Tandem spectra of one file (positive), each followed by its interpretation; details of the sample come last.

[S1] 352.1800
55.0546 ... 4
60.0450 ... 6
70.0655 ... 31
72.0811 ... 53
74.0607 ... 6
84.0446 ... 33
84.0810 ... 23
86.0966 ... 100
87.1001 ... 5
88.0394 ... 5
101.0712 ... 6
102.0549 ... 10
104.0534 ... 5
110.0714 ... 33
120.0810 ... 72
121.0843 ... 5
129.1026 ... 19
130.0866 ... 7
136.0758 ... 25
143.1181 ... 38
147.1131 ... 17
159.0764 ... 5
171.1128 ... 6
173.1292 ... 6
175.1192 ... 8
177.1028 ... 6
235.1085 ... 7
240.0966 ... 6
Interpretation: Fragments with one fitting formula: 120.0810 C8H10N+, 86.0966 C5H12N+, 72.0811 C4H10N+. Observed at 39 s.

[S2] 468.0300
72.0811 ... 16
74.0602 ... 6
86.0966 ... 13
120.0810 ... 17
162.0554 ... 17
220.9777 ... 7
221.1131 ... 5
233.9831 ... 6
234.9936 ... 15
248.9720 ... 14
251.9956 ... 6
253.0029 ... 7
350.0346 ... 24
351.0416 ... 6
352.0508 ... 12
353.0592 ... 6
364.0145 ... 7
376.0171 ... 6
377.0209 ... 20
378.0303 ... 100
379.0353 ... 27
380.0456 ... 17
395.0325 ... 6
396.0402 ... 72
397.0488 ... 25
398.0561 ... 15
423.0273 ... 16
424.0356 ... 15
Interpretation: Fragments with one fitting formula: 120.0810 C8H10N+, 86.0966 C5H12N+, 72.0811 C4H10N+. Observed at 68 s.

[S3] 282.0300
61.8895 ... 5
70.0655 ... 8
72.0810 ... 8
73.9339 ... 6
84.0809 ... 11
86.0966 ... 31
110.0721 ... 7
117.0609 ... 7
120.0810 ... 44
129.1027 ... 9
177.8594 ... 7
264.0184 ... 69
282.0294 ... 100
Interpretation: Formula candidates: C10H14Cl2NO4+ 0.14. Fragments with one fitting formula: 72.0810 C4H10N+, 70.0655 C4H8N+. Observed at 69 s.

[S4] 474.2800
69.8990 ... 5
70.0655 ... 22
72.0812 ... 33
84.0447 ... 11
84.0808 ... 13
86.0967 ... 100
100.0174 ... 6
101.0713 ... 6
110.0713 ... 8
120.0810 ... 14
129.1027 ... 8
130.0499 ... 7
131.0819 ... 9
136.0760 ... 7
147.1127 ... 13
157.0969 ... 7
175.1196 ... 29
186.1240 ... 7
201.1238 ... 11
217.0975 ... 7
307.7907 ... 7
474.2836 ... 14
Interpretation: Fragments with one fitting formula: 86.0967 C5H12N+, 72.0812 C4H10N+, 70.0655 C4H8N+. Observed at 72 s.

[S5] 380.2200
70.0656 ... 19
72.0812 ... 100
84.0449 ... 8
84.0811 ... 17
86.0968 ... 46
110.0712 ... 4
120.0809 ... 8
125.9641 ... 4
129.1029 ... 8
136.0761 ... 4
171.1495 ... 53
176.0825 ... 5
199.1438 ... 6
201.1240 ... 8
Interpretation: [M+H]+ of C19H29N3O5; a weak lead is Val-Val-Tyr, CC(C)C(N)C(=O)NC(C(=O)NC(Cc1ccc(O)cc1)C(=O)O)C(C)C or something close to it. Confidence 0.69. Observed at 74 s.
Candidates for C19H29N3O5 [M+H]+, with the chance of each: Val-Val-Tyr, CC(C)C(N)C(=O)NC(C(=O)NC(Cc1ccc(O)cc1)C(=O)O)C(C)C 69%; something else 31%

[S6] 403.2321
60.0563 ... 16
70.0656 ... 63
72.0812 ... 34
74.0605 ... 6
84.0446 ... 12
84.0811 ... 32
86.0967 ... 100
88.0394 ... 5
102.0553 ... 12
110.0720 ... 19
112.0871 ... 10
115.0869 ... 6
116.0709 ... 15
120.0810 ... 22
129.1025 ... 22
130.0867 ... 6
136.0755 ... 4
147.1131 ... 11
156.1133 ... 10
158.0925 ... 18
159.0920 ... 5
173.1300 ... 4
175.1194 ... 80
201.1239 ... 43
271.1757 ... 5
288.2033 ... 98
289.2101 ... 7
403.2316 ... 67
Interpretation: Ion C16H31N6O6+, likely [M+H]+ of C16H30N6O6; structure open. Confidence 0.98. Observed at 125 s.
Candidates for C16H30N6O6 [M+H]+, with the chance of each: aspartylleucylarginine, CC(C)CC(NC(=O)C(N)CC(=O)O)C(=O)NC(CCCN=C(N)N)C(=O)O 30%; Asp-Ile-Arg, CCC(C)C(NC(=O)C(N)CC(=O)O)C(=O)NC(CCCN=C(N)N)C(=O)O 25%; something else 45%

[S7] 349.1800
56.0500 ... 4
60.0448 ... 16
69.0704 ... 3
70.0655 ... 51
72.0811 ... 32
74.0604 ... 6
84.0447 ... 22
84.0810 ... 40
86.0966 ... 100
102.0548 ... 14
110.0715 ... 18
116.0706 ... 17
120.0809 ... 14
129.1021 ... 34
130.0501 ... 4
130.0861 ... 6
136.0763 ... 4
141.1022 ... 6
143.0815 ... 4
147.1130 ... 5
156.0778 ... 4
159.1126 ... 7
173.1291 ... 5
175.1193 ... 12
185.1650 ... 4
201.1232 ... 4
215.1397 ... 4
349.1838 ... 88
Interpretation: Fragments with one fitting formula: 86.0966 C5H12N+, 84.0810 C5H10N+, 70.0655 C4H8N+. Observed at 132 s.

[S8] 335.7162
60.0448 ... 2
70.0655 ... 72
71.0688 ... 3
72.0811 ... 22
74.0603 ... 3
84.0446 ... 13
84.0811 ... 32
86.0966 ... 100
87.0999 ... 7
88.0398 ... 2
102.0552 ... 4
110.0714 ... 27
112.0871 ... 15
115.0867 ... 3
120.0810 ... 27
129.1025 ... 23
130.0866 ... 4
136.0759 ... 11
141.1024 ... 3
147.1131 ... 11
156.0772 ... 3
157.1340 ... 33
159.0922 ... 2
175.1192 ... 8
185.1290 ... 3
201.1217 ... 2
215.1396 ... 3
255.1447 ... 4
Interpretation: Fragments with one fitting formula: 86.0966 C5H12N+, 84.0811 C5H10N+, 70.0655 C4H8N+. Observed at 136 s.

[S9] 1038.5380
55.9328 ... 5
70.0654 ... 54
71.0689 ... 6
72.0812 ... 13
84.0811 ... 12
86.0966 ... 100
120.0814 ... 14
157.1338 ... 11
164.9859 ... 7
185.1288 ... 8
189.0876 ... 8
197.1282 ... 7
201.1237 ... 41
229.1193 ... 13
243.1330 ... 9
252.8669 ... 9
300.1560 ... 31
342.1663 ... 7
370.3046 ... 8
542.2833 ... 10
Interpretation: Ion C48H80N9O12S2+, likely [2M+NH4]+ of C24H38N4O6S; structure open. Another ion of the same compound would help confirm this. Confidence 0.83. Observed at 207 s.

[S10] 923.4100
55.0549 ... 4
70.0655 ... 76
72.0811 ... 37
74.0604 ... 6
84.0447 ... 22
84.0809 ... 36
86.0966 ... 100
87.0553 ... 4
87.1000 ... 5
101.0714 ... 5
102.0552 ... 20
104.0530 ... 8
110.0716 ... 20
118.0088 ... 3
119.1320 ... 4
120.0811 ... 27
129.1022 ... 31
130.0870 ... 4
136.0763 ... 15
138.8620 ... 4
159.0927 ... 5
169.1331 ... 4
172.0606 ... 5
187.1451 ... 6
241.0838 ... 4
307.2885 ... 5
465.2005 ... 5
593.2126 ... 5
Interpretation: Fragments with one fitting formula: 86.0966 C5H12N+, 72.0811 C4H10N+, 70.0655 C4H8N+. Observed at 237 s.

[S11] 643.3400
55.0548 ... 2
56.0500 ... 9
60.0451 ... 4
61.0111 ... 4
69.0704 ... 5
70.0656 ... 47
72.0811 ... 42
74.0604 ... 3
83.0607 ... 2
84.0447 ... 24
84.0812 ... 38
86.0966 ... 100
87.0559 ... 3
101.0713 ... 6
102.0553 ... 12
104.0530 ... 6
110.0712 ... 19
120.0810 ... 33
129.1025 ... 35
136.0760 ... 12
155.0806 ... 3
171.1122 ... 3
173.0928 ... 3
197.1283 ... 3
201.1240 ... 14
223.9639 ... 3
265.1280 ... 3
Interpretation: Fragments with one fitting formula: 86.0966 C5H12N+, 72.0811 C4H10N+, 70.0656 C4H8N+. Observed at 248 s.

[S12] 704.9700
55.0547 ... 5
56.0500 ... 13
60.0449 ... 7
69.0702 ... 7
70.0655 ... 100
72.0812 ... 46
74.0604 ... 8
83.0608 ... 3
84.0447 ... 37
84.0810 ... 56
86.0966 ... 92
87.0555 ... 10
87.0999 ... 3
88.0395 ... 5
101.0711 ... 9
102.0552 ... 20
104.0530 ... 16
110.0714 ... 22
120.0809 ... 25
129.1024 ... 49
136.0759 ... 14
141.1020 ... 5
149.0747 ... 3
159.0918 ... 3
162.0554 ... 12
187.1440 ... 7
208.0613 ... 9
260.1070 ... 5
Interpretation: Fragments with one fitting formula: 86.0966 C5H12N+, 84.0810 C5H10N+, 70.0655 C4H8N+. Observed at 263 s.

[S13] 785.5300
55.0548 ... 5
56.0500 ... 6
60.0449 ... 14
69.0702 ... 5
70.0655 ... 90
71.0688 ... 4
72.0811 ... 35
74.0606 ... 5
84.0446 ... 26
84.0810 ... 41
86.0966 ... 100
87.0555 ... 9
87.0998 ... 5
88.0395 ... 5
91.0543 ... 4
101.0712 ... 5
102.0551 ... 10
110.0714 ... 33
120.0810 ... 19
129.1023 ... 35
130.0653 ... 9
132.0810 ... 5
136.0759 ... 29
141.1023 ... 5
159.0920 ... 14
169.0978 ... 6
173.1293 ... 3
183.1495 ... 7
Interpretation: Fragments with one fitting formula: 86.0966 C5H12N+, 84.0810 C5H10N+, 70.0655 C4H8N+. Observed at 280 s.

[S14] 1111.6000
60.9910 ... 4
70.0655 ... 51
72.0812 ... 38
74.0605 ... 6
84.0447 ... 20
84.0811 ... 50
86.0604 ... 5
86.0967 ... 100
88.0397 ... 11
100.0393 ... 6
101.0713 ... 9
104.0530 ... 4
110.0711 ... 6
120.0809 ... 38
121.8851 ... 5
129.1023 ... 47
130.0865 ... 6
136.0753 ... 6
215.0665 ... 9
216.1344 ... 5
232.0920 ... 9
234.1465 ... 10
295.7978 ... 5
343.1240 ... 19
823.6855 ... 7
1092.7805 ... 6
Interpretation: Fragments with one fitting formula: 86.0967 C5H12N+, 84.0811 C5H10N+, 70.0655 C4H8N+. Observed at 292 s.

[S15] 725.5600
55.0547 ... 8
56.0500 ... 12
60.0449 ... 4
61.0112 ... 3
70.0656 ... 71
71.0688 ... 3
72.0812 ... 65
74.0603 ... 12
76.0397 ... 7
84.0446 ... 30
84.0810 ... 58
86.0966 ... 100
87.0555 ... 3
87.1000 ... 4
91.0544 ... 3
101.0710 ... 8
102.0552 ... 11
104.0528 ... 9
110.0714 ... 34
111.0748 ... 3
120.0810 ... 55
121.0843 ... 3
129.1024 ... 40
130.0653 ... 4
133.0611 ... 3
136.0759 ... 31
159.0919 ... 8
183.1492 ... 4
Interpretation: Fragments with one fitting formula: 86.0966 C5H12N+, 72.0812 C4H10N+, 70.0656 C4H8N+. Observed at 299 s.

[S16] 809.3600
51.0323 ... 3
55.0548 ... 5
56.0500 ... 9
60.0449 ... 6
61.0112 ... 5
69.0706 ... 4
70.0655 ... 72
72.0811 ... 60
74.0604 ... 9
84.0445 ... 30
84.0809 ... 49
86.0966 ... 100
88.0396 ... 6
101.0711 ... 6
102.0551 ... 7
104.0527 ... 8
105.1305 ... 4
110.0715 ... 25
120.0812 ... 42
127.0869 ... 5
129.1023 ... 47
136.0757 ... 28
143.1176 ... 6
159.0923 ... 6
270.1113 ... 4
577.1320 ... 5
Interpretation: Fragments with one fitting formula: 86.0966 C5H12N+, 72.0811 C4H10N+, 70.0655 C4H8N+. Observed at 329 s.

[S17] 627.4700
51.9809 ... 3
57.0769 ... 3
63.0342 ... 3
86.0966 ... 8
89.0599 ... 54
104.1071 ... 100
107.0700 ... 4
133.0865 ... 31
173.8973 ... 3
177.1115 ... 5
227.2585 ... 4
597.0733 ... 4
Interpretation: Tentative composition C32H67O11+. Another ion of the same compound would help confirm this. Much of the strong signal is not assigned to this ion. Observed at 411 s.

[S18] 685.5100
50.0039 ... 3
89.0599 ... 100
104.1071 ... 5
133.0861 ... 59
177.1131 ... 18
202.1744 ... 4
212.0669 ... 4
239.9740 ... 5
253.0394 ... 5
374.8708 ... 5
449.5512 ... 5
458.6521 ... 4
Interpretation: Tentative composition C35H73O12+. Another ion of the same compound would help confirm this. Confidence 0.76. Observed at 433 s.

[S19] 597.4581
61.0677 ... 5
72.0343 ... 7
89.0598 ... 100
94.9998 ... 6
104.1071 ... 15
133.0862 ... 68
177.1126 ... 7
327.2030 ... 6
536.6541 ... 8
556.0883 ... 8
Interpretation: Ion C31H65O10+, likely [M+H]+ of C31H64O10; structure open. Confidence 0.89. Observed at 434 s.
Candidates for C31H64O10 [M+H]+, with the chance of each: CCCCCCCCCCCCCOCCOCCOCCOCCOCCOCCOCCOCCOCCO 15%; something else 85%

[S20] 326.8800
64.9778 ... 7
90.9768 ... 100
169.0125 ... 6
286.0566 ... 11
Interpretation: Likely inorganic or metal-containing ion. Confidence 0.65. Observed at 705 s.

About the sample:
Organism or sample type: Mus musculus
MS platform: Q Exactive
Material: colon
Method: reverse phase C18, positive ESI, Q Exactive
Extract: methanol-water (1:1)
Title: ABX 3D Mouse Plates 1-16
Keywords: 3DMouse
Accession: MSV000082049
